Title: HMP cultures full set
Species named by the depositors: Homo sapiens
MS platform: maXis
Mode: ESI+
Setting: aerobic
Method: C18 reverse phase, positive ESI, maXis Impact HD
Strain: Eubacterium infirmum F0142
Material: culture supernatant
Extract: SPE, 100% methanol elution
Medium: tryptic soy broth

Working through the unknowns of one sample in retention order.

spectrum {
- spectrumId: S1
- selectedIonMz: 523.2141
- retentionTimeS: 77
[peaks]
101.062(566)
120.074(785)
129.096(328)
136.032(235)
139.042(295)
166.081(542) = C4H12N3O4+
185.052(999)
186.085(271)
187.103(247)
202.071(251)
244.090(303)
247.105(833)
276.134(999) = C14H18N3O3+
277.115(538)
294.147(777)
328.118(388)
330.142(283)
340.128(299) = C18H18N3O4+
341.114(344) = C18H17N2O5+
358.135(987) = C13H20N5O7+
359.121(858)
409.174(226)
425.147(230) = C21H21N4O6+ loss of CH10N2O3
443.151(336)
461.170(878)
489.161(607)
507.194(490) = C22H29N5O9+•
523.215(425) = C22H31N6O9+ precursor
}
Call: C22H31N6O9+; most likely C22H30N6O9 as [M+H]+. No structure assigned. Likely class: Polypeptides. A better scan would help confirm this. Confidence 0.86.
Candidates for C22H30N6O9 [M+H]+, with the chance of each: 0.08 NC(=O)CCC(NC(=O)C(CC(=O)O)NC(=O)C(N)CC(N)=O)C(=O)NC(Cc1ccccc1)C(=O)O (in silico); 0.04 NC(=O)CCC(NC(=O)C(CC(N)=O)NC(=O)C(N)CC(=O)O)C(=O)NC(Cc1ccccc1)C(=O)O (in silico); 0.88 not listed

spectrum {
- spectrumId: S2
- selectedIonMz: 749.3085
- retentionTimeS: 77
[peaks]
101.066(135)
120.074(738)
121.080(198)
130.044(217)
147.075(405)
165.098(364) = C4H13N4O3+
167.032(104)
181.095(107)
190.030(104)
198.084(157)
223.080(113) = C8H15O7+
230.133(101)
241.080(201) = C10H13N2O5+
242.083(135)
244.127(126) = C10H18N3O4+
245.079(148)
259.106(170)
276.131(283)
277.144(148)
328.124(138)
369.137(113)
376.219(101) = C15H30N5O6+
444.248(126)
474.194(160)
603.250(129) = C26H35N8O9+
726.732(101)
728.327(141)
749.310(999) = C32H45N8O13+ precursor
}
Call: C32H45N8O13+; most likely C32H44N8O13 as [M+H]+. No structure assigned. A better scan would help confirm this. Confidence 0.74.
Candidates, with the chance of each: 0.13 C=C(NC(=O)C(CCC(N)=O)NC(=O)C(N)Cc1ccccc1)C(=O)NC(CCC(=O)O)C(=O)NC(CCC(=O)O)C(=O)NC(CCC(N)=O)C(=O)O as [M+H]+ (in silico); 0.05 NC(=O)CCC(NC(=O)C(CCC(=O)O)NC(=O)C(CCC(=O)O)NC(=O)C(CO)NC(=O)C(CCC(N)=O)NC(=O)C(N)Cc1ccccc1)C(=O)O as [M+H-H2O]+; 0.82 not listed

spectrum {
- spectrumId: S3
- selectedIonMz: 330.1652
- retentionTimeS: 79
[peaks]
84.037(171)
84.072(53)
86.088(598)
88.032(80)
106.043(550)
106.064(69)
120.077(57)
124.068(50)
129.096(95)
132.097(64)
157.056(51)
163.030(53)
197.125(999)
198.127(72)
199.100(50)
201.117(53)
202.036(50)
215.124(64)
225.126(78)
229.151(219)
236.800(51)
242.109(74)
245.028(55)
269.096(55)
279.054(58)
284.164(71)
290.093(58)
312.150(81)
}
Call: Best ion formula, uncertain: C14H24N3O6+. A better scan would help confirm this.

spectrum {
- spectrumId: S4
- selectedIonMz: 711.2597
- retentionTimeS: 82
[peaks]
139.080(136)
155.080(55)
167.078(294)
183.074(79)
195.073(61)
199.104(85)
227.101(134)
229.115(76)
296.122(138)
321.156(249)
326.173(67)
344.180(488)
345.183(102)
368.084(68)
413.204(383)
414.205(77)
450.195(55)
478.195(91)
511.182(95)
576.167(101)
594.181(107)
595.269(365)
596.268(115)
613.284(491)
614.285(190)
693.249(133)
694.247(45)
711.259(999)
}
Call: Neutral losses: H2O to 693.249, H3PO4 to 613.284. No formula scored well. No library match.

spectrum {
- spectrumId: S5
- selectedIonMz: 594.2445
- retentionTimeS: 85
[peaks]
110.065(187)
127.081(68)
129.098(68)
138.050(443)
178.131(141)
185.089(94)
202.052(163)
219.078(271)
223.153(261)
235.089(89) = C12H15N2OS+
251.147(106)
332.146(514)
348.121(208) = C13H22N3O6S+
358.157(88) = C10H24N5O9+
361.197(65)
376.169(166)
424.721(70)
463.149(266)
474.249(73)
474.745(87)
517.766(67)
530.242(117) = C22H36N5O10+ loss of CH4OS
576.234(112) = C23H38N5O10S+ loss of H2O
582.288(99)
591.295(999)
591.795(653)
592.294(250)
594.243(339) = C23H40N5O11S+ precursor
}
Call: C23H40N5O11S+; most likely C23H39N5O11S as [M+H]+. No structure assigned. A better scan would help confirm this. Confidence 0.91.

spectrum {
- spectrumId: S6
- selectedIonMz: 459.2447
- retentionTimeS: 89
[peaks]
86.088(159)
129.099(33)
203.099(247)
215.135(92)
217.116(999) = C9H17N2O4+
218.119(94)
243.133(35)
245.112(56) = C10H17N2O5+
327.115(38)
360.686(43)
}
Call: C20H35N4O8+; most likely C20H34N4O8 as [M+H]+. No structure assigned. Likely class: Polypeptides. A better scan would help confirm this. Confidence 0.92.
Candidates for C20H34N4O8 [M+H]+, with the chance of each: 0.08 CCC(C)C(NC(=O)C(N)CCC(=O)O)C(=O)N1CCCC1C(=O)NC(C(=O)O)C(C)O (in silico); 0.05 CC(C)CC(NC(=O)C(N)CCC(=O)O)C(=O)N1CCCC1C(=O)NC(C(=O)O)C(C)O (in silico); 0.87 not listed

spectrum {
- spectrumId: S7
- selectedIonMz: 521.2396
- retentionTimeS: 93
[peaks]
84.038(39)
86.090(37)
104.046(50)
107.045(52) = C2H7N2O3+
116.064(49)
117.069(52) = C9H9+
136.070(232)
137.079(41)
155.077(89)
173.091(107) = C7H13N2O3+
197.129(32)
201.082(114)
215.129(34)
243.124(44) = C13H15N4O+
244.124(38)
261.122(999) = C14H17N2O3+
262.126(207)
300.151(38)
314.118(41) = C21H16NO2+
317.088(36)
328.095(34)
332.126(99)
354.172(49)
359.123(53) = C18H19N2O6+
360.685(86)
361.184(57) = C18H25N4O4+
361.691(34)
404.169(33)
}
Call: Composition C28H33N4O6+; not identified further. A better scan would help confirm this. Confidence 0.96.

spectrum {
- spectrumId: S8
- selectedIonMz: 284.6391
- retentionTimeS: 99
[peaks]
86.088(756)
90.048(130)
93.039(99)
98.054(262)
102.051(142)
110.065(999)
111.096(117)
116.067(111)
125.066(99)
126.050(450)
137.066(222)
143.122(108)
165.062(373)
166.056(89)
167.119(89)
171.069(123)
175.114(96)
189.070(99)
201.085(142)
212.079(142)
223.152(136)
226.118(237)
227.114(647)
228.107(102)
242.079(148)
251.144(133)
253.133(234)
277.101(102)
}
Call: No formula scored well. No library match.

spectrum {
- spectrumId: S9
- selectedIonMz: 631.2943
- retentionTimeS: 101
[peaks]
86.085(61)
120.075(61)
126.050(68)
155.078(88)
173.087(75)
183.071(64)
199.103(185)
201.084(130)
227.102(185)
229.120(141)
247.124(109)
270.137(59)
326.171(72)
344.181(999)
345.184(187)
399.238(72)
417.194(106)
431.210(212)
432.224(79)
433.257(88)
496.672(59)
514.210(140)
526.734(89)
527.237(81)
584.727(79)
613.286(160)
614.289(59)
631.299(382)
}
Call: Ranked ion formulas (unconfirmed): C34H42F3N2O6+, score 0.50. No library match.

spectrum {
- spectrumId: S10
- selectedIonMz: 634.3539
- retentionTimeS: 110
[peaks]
84.073(138)
127.085(53) = C6H11N2O+
129.096(432)
130.045(96)
130.088(59)
130.104(61)
136.073(96)
148.051(71) = C7H6N3O+
181.058(74)
182.097(67)
213.994(53)
227.104(59) = C11H11N6+
244.089(67)
244.128(999) = C10H18N3O4+
245.129(76)
256.162(211) = C7H22N5O5+
292.164(117) = C15H22N3O3+
328.211(57)
343.205(117)
361.066(54) = C16H13N2O8+
373.228(60) = C13H33N4O8+
382.038(67)
391.231(277)
392.233(90)
393.183(53)
589.258(61)
631.333(66)
634.359(605) = C30H48N7O8+ precursor
}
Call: Best ion formula, uncertain: C30H48N7O8+. A better scan would help confirm this. Confidence 0.69.

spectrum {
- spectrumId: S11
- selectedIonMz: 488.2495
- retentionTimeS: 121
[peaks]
84.035(166)
86.089(489)
87.092(149)
120.075(633)
121.077(176)
133.057(122)
148.057(114)
148.080(111)
151.044(109)
199.177(130)
217.132(765) = C13H17N2O+
218.132(109)
229.116(464)
240.121(133)
244.129(999) = C10H18N3O4+
245.128(866) = C14H17N2O2+
246.127(147) = C18H16N+
247.129(128) = C10H19N2O5+
256.166(111) = C12H22N3O3+
261.145(299) = C11H21N2O5+
274.141(195)
298.180(179) = C19H24NO2+
341.178(589) = C22H21N4+
342.179(122)
390.186(128) = C19H26N4O5+•
467.169(157)
485.192(163)
488.251(885) = C24H34N5O6+ precursor
}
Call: Best ion formula, uncertain: C24H34N5O6+. Confidence 0.61.

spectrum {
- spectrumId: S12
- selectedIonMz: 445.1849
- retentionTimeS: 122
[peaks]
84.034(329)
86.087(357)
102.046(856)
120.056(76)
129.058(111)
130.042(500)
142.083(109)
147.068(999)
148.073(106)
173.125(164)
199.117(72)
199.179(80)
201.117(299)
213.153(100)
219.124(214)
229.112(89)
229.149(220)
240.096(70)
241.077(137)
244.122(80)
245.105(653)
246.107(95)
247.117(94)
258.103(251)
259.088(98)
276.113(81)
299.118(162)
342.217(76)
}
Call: No formula scored well. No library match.

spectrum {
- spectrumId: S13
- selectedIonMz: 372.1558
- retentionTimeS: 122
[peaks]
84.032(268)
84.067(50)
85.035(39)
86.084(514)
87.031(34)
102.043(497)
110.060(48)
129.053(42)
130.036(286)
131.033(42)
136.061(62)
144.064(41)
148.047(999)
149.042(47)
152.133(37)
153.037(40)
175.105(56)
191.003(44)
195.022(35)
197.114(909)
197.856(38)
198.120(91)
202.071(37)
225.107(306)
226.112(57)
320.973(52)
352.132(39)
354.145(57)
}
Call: Best ion formula, uncertain: C19H23ClN5O+. A better scan would help confirm this. Some main peaks are unassigned, so the spectrum may be mixed.

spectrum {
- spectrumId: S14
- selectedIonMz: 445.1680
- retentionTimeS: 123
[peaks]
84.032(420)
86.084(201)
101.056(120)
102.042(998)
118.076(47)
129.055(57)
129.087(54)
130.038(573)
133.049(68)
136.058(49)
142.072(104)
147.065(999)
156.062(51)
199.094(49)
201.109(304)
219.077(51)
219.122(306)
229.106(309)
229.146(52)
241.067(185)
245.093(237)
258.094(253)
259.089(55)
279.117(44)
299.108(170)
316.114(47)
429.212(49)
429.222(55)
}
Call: Neutral losses: C6H10O4 to 299.108. Low-mass fragments fit 129.055 C6H9O3+. No formula scored well. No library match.

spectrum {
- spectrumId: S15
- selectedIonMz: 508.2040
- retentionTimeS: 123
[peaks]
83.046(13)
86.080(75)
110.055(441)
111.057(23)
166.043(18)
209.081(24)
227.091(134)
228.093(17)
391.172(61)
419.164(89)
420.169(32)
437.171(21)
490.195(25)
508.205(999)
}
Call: Ranked ion formulas (unconfirmed): C28H28F2N3O4+, score 0.24; C25H29F3N3O5+, score 0.19. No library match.

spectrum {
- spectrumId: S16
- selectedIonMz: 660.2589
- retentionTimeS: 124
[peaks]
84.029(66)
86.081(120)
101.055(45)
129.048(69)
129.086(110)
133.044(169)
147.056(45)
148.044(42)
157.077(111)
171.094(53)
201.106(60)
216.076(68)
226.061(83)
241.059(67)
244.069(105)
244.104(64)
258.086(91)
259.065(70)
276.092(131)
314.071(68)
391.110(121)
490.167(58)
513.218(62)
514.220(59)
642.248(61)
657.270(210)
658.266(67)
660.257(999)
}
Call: Neutral losses: H2O to 642.248. No formula scored well. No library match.

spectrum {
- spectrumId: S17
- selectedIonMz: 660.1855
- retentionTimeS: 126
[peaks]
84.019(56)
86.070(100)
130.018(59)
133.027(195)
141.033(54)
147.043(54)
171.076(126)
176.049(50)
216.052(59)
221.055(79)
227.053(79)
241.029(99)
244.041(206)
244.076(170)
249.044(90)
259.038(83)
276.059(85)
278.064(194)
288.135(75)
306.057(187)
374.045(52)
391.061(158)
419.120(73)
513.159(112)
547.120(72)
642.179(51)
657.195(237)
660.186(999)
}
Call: Low-mass fragments fit 86.070 C3H8N3+. No formula scored well. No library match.

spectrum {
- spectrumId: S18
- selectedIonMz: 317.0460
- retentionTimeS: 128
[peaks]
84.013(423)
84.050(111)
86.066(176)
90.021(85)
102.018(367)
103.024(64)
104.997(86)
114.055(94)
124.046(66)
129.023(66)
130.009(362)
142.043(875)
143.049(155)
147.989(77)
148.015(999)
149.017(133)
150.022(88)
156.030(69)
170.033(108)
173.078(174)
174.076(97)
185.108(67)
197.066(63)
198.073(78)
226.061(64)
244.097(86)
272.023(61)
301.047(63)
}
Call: Low-mass fragments fit 114.055 C5H8NO2+, 102.018 C3H4NO3+. No formula scored well. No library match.

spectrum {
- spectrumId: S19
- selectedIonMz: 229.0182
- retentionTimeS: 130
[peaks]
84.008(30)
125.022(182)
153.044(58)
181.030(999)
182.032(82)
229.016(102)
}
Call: Ranked ion formulas (unconfirmed): C9H10ClN2OS+, score 0.23. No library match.
